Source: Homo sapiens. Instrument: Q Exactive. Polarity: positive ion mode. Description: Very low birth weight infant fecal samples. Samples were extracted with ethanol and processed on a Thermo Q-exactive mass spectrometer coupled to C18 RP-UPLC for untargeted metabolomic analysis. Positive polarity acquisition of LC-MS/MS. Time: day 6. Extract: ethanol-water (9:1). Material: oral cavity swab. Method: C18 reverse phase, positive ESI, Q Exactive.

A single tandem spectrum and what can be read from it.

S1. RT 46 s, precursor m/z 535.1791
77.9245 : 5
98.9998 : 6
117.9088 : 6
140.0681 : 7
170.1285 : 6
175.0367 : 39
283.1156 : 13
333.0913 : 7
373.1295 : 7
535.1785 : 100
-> Tentatively O=[N+]([O-])c1cn2c(n1)OC(COc1ccc(N3CCC(OCc4ccc(OC(F)(F)F)cc4)CC3)cc1)C2 (C25H25F3N4O6, [M+H]+). A better scan would help confirm this.
Peak assignments: m/z 535.1785 C25H26F3N4O6+ (precursor) | m/z 170.1285 C8H16N3O+ | m/z 140.0681 C5H9F3N+ | m/z 98.9998 C3FN2O+
Possible structures for C25H25F3N4O6 [M+H]+ (probability): O=[N+]([O-])c1cn2c(n1)OC(COc1ccc(N3CCC(OCc4ccc(OC(F)(F)F)cc4)CC3)cc1)C2 57% | none of these 43%
